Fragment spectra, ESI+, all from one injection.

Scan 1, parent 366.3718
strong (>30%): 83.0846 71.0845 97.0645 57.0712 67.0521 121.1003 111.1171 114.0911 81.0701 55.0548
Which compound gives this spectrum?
A weak lead: FA 24:1 amide, C24H47NO, [M+H]+. It comes off at 17.8 min.
Peaks: 55.0548 C4H7+; 71.0845 C5H11+; 81.0701 C6H9+; 83.0846 C6H11+; 97.0645 C6H9O+; 111.1171 C8H15+; 114.0911 C6H12NO+; 121.1003 C9H13+

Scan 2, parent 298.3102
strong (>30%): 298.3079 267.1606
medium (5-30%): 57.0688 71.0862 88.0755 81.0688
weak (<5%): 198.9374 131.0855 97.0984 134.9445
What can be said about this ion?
Ion C19H40NO+, likely [M+H]+ of C19H39NO; structure open. It comes off at 17.8 min.

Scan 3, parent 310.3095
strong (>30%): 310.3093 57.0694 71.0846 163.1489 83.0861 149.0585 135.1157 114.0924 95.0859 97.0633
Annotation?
A weak lead: FA 20:1 amide, C20H39NO, [M+H]+. It comes off at 17.9 min.

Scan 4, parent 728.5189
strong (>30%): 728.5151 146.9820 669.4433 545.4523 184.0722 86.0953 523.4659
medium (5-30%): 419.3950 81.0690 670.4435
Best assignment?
Ion C38H76NNaO8P+, likely [M+Na]+ of C38H76NO8P; structure open. Likely class: Glycerophospholipids. It comes off at 17.9 min.
Peaks: 81.0690 C6H9+; 86.0953 C5H12N+; 146.9820 C2H5NaO4P+; 669.4433 C35H67NaO8P+ (C3H9N lost); 670.4435 C34H66NNaO8P+ (C4H10 lost); 728.5151 C38H76NNaO8P+ precursor

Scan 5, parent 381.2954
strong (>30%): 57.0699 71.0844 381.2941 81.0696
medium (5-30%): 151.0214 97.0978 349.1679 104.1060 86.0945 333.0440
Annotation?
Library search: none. No formula scored well. It comes off at 17.9 min.

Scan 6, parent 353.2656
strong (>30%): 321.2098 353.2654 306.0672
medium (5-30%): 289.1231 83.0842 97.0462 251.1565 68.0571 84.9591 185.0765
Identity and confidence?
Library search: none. No formula scored well. It comes off at 17.9 min.

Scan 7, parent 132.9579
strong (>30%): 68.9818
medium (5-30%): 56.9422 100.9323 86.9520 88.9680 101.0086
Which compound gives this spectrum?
Reads as inorganic or metal-containing ion. It comes off at 17.9 min.

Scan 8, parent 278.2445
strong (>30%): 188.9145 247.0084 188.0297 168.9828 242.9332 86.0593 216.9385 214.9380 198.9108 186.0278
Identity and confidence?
Composition C16H33NNaO+; not identified further. Another ion of the same compound would help confirm this. Much of the strong signal is not assigned to this ion. It comes off at 18.0 min.

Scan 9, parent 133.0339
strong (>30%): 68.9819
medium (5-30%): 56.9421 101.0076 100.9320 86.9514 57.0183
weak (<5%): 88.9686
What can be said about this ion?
Likely magnesium adduct ion: MgC3H9O4+. It comes off at 18.0 min.

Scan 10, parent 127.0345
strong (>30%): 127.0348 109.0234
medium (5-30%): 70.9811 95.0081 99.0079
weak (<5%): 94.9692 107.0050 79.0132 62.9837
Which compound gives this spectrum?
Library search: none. No formula scored well. Precursor loses H2O to 109.0234, CH4O to 95.0081. It comes off at 18.1 min.

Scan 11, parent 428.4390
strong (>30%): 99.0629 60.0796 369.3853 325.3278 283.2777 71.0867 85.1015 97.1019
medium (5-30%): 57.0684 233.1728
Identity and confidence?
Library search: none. No formula scored well. It comes off at 18.1 min.

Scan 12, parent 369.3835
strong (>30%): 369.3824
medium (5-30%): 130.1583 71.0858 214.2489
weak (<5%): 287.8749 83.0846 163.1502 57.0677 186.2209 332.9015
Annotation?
Ion C23H49N2O+, likely [M+H]+ of C23H48N2O; structure open. This scan alone may not settle the call. It comes off at 18.1 min.
Peaks: 71.0858 C5H11+; 83.0846 C6H11+; 130.1583 C8H20N+; 186.2209 C12H28N+; 369.3824 C23H49N2O+ precursor

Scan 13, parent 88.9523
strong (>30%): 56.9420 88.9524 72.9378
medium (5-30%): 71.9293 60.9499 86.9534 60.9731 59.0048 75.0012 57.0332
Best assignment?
Reads as inorganic or metal-containing ion. It comes off at 18.1 min.

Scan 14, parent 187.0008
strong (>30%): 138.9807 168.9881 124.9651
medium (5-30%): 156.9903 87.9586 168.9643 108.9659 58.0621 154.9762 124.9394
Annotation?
Ion formula probably C5H4ClN4O2+. It comes off at 18.1 min.

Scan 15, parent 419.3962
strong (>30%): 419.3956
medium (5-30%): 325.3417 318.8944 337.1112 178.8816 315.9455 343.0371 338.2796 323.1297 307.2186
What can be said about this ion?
Composition C25H52N2NaO+; not identified further. Another ion of the same compound would help confirm this. It comes off at 18.1 min.

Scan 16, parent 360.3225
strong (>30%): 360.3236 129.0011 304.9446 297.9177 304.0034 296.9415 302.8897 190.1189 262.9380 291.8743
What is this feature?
Composition C22H43NNaO+; not identified further. Another ion of the same compound would help confirm this. Much of the strong signal is not assigned to this ion. It comes off at 18.1 min.

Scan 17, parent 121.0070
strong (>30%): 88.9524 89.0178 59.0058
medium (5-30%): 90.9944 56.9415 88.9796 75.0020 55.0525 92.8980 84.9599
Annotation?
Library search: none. No formula scored well. Precursor loses CH2O2 to 75.0020. It comes off at 18.2 min.

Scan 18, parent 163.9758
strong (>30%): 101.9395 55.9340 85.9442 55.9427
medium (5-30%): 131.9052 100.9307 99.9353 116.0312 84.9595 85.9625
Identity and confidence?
Reads as inorganic or metal-containing ion. This scan alone may not settle the call. It comes off at 18.2 min.

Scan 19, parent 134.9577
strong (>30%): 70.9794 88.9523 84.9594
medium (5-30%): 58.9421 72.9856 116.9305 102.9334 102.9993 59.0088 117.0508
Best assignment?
Reads as inorganic or metal-containing ion. It comes off at 18.2 min.

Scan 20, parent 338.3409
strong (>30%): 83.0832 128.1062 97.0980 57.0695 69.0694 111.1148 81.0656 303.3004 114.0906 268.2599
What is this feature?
Ion formula probably C22H44NO+. Much of the strong signal is not assigned to this ion. It comes off at 18.2 min.

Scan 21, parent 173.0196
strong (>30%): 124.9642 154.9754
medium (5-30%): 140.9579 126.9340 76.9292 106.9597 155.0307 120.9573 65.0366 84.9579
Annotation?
Ion formula probably C3H10O6P+. This scan alone may not settle the call. It comes off at 18.2 min.
Peaks: 124.9642 CH2O5P+ (C2H8O lost)

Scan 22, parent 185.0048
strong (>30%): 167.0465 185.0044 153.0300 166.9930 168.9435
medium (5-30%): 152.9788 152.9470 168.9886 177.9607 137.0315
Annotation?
Reads as inorganic or metal-containing ion. This scan alone may not settle the call. It comes off at 18.3 min.

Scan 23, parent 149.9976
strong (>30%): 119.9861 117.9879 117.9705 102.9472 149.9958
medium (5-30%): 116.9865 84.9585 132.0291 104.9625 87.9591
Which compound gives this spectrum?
Reads as inorganic or metal-containing ion. It comes off at 18.3 min.

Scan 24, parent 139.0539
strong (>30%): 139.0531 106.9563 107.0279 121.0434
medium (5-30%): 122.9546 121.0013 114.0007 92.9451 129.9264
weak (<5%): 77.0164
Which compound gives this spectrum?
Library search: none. No formula scored well. Precursor loses H2O to 121.0434, CH4O to 107.0279. It comes off at 18.4 min.

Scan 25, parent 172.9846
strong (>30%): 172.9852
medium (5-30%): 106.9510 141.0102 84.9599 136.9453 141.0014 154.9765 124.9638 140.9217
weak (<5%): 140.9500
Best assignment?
Ion formula probably C3H10O2PS2+. This scan alone may not settle the call. It comes off at 18.4 min.

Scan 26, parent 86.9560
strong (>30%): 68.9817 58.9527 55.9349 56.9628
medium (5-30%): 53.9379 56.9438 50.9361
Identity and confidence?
Reads as inorganic or metal-containing ion. It comes off at 18.4 min.

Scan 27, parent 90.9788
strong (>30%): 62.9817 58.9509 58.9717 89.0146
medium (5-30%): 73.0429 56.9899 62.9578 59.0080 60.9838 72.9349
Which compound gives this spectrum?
Reads as inorganic or metal-containing ion. It comes off at 18.4 min.

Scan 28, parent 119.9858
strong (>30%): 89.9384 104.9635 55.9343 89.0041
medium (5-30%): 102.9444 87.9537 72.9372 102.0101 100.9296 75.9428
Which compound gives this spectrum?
Reads as inorganic or metal-containing ion. This scan alone may not settle the call. It comes off at 18.4 min.

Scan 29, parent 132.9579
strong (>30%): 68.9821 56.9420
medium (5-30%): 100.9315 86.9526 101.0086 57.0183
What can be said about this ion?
Reads as inorganic or metal-containing ion. It comes off at 18.4 min.

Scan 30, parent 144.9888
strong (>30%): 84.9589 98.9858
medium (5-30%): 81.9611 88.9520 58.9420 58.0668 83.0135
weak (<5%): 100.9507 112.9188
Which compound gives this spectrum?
Reads as inorganic or metal-containing ion. It comes off at 18.4 min.

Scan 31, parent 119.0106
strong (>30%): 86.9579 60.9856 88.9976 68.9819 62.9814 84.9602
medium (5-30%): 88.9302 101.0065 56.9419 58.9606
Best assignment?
Reads as inorganic or metal-containing ion. It comes off at 18.4 min.

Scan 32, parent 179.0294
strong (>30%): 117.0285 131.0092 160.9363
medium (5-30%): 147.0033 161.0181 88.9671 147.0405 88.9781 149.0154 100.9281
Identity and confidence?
Ion formula probably C4H7N2O6+. It comes off at 18.5 min.

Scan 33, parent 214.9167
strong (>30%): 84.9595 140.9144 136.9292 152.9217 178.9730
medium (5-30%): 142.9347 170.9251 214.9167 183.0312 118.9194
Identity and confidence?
Reads as inorganic or metal-containing ion. This scan alone may not settle the call. It comes off at 18.5 min.

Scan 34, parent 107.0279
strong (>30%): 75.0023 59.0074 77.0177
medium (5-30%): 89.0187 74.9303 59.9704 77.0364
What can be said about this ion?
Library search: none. No formula scored well. Precursor loses CH2O to 77.0177, CH4O to 75.0023. It comes off at 18.5 min.

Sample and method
Source: Mus musculus
Mass spectrometer: 6545 Q-TOF LC/MS
Preparation in this study: BALF extracted with chloroform-methanol-water (1:3:1); Agilent 6545 Q-TOF, Poroshell 120 SB-C18 reversed-phase column, positive ESI mode, MS1 threshold 1E4, MS2 1E3.
Run details: extract: chloroform-methanol-water (1:3:1); material: bronchoalveolar lavage fluid; health: healthy; treatment: no ARDS, untreated; latitude and longitude as deposited: 40.00 N, 83.02 W
Dataset: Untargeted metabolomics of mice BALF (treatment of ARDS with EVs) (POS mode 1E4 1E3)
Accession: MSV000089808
